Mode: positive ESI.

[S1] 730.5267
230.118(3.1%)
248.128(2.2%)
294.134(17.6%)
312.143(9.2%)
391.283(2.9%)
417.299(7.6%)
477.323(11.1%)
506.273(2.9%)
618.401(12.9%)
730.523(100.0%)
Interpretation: Candidate ion formulas, none certain: C43H72NO8+ 0.34. Retention time: 385 s.

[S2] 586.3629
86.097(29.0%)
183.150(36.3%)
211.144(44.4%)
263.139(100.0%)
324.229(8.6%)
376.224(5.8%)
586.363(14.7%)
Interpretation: Tentatively CC(C)CC(N)C(=O)N1CCCC1C(=O)NC(CC(C)C)C(=O)N1CCCC1C(=O)NC(Cc1ccccc1)C(=O)O or a related isomer (C31H47N5O6, [M+H]+). Retention time: 193 s.
Fragment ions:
  586.363 C31H48N5O6+ precursor
  376.224 C20H30N3O4+
  324.229 C17H30N3O3+
  263.139 C14H19N2O3+
  211.144 C11H19N2O2+
  183.150 C10H19N2O+
  86.097 C5H12N+
Possible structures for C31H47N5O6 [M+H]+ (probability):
  CC(C)CC(N)C(=O)N1CCCC1C(=O)NC(CC(C)C)C(=O)N1CCCC1C(=O)NC(Cc1ccccc1)C(=O)O 0.34
  none of these 0.66

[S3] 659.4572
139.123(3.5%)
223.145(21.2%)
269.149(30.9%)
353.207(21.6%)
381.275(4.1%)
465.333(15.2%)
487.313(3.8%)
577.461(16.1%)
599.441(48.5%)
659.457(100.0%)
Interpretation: Ion C36H64N2NaO7+, likely [M+Na]+ of C36H64N2O7; structure open. Retention time: 356 s.
Fragment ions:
  659.457 C36H64N2NaO7+ precursor
  599.441 C34H60N2NaO5+
  577.461 C34H61N2O5+
  487.313 C26H44N2NaO5+
  139.123 C8H15N2+

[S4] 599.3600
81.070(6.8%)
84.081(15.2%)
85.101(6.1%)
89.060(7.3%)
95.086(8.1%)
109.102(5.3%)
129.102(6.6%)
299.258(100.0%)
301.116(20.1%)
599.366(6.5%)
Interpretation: Small ions: 109.102 C8H13+, 95.086 C7H11+, 89.060 C4H9O2+, 85.101 C6H13+, 84.081 C5H10N+, 81.070 C6H9+. Possible markers: 84.081 (lysine or pipecolate immonium). Retention time: 309 s.

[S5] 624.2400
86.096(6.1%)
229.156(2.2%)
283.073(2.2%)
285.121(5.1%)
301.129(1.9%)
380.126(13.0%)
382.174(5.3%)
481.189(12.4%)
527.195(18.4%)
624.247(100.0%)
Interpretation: Small ions: 86.096 C5H12N+. Possible markers: 86.096 (leucine or isoleucine immonium). Retention time: 184 s.

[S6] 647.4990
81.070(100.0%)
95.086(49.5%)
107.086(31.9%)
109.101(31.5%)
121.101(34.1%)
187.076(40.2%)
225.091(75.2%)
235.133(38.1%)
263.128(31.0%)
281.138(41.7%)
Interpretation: Candidate ion formulas, none certain: C36H72O7P+ 0.28; C38H67N2O6+ 0.13. Small ions: 121.101 C9H13+, 109.101 C8H13+, 107.086 C8H11+, 95.086 C7H11+, 81.070 C6H9+. Retention time: 355 s.

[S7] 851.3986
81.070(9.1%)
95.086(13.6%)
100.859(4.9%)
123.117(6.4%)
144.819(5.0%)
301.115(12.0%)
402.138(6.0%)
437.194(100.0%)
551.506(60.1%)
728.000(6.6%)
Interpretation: Small ions: 123.117 C9H15+, 95.086 C7H11+, 81.070 C6H9+. Retention time: 289 s.

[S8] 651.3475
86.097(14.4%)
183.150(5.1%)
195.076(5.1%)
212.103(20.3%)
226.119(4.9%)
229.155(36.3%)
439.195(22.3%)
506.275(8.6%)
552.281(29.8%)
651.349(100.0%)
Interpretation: Tentatively CCC(C)C(NC(=O)C1CCCN1C(=O)C(Cc1ccccc1)NC(=O)C1CCCN1C(=O)CN)C(=O)NC(C(=O)O)C(C)C or a related isomer (C32H48N6O7, [M+Na]+). Likely class: Polypeptides. This ion alone may not settle the call. Retention time: 178 s.
Fragment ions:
  651.349 C32H48N6NaO7+ precursor
  226.119 C10H16N3O3+
  195.076 C9H11N2O3+
  183.150 C10H19N2O+
  86.097 C5H12N+

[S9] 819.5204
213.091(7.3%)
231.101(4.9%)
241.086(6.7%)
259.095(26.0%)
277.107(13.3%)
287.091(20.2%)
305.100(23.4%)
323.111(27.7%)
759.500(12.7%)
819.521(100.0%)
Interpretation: Losses from the precursor: C2H4O2 to 759.500. Retention time: 379 s.

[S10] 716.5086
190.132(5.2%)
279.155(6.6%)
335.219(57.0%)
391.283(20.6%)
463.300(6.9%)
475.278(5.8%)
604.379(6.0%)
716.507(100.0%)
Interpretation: Best ion formula, uncertain: C42H70NO8+. This ion alone may not settle the call. Retention time: 382 s.

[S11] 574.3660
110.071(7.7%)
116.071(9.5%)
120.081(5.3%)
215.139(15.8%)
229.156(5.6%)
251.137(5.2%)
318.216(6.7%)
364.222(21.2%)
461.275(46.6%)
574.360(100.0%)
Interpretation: Small ions: 120.081 C8H10N+, 116.071 C5H10NO2+. Retention time: 183 s.

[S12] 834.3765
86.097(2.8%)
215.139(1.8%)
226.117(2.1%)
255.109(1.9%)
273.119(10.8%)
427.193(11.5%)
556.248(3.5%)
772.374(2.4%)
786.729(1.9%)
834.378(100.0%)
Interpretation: Small ions: 86.097 C5H12N+. Possible markers: 86.097 (leucine or isoleucine immonium). Retention time: 179 s.

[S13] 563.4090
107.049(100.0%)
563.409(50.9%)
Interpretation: Candidate ion formulas, none certain: C30H60O7P+ 0.38; C37H55O4+ 0.21. Retention time: 357 s.

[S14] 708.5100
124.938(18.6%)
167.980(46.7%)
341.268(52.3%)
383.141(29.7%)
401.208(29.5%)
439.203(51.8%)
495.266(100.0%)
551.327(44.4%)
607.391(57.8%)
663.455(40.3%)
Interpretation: Losses from the precursor: C2H7N to 663.455. Retention time: 320 s.

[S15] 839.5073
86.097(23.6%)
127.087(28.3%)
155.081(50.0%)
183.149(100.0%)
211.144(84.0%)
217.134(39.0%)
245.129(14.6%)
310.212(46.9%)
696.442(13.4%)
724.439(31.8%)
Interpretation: Small ions: 86.097 C5H12N+. Possible markers: 86.097 (leucine or isoleucine immonium). Retention time: 202 s.

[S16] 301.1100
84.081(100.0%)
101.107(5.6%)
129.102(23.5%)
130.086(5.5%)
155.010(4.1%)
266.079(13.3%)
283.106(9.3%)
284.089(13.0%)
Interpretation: Small ions: 101.107 C5H13N2+, 84.081 C5H10N+. Possible markers: 84.081 (lysine or pipecolate immonium). Retention time: 306 s.

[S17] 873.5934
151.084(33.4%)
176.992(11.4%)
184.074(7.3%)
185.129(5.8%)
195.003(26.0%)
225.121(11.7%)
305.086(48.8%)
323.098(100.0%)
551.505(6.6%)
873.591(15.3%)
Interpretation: Ion C44H87N2NaO11P+, likely [M+Na]+ of C44H87N2O11P; structure open. Retention time: 324 s.

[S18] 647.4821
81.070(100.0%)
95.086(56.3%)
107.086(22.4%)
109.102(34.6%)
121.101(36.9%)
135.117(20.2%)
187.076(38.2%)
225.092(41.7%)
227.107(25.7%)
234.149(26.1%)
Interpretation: Best ion formula, uncertain: C46H63O2+. Retention time: 349 s.
Fragment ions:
  227.107 C15H15O2+
  225.092 C15H13O2+
  187.076 C12H11O2+
  135.117 C10H15+
  121.101 C9H13+
  109.102 C8H13+
  107.086 C8H11+
  95.086 C7H11+
  81.070 C6H9+

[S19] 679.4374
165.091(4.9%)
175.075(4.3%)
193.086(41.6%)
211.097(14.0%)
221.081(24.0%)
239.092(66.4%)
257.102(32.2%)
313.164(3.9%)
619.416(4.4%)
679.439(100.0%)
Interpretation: Best ion formula, uncertain: C36H64NaO10+. Retention time: 360 s.
Fragment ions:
  679.439 C36H64NaO10+ precursor
  619.416 C34H60NaO8+
  239.092 C12H15O5+
  221.081 C12H13O4+
  211.097 C11H15O4+
  193.086 C11H13O3+
  175.075 C11H11O2+
  165.091 C10H13O2+

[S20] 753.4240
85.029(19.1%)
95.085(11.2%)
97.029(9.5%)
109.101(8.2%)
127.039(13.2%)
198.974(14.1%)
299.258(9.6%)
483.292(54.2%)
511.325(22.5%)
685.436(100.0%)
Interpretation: Candidate ion formulas, none certain: C43H61O11+ 0.25. Small ions: 109.101 C8H13+, 95.085 C7H11+, 85.029 C4H5O2+. Retention time: 458 s.

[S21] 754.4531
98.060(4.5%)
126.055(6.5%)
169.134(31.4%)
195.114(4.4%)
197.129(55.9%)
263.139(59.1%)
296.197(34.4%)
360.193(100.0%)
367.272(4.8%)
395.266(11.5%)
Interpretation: Best ion formula, uncertain: C39H60N7O8+. Retention time: 179 s.
Fragment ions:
  296.197 C15H26N3O3+
  263.139 C14H19N2O3+
  197.129 C10H17N2O2+
  195.114 C10H15N2O2+
  169.134 C9H17N2O+
  126.055 C6H8NO2+
  98.060 C5H8NO+
Possible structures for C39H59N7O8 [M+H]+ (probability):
  CC(C)C(NC(=O)C1CCCN1)C(=O)NC(C(=O)NC(C(=O)N1CCCC1C(=O)N1CCCC1C(=O)NC(Cc1ccccc1)C(=O)O)C(C)C)C(C)C (in silico) 0.07
  CC(C)C(N)C(=O)N1CCCC1C(=O)NC(C(=O)NC(C(=O)N1CCCC1C(=O)N1CCCC1C(=O)NC(Cc1ccccc1)C(=O)O)C(C)C)C(C)C (in silico) 0.03
  none of these 0.90

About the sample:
Source: Bacillus subtilis
Mass spectrometer: Q Exactive
Sample: strain: NCBI 3610; genotype: wild type; material: whole cells; medium: LB
Project: Bacilus subtilis fungus interaction II
Keywords: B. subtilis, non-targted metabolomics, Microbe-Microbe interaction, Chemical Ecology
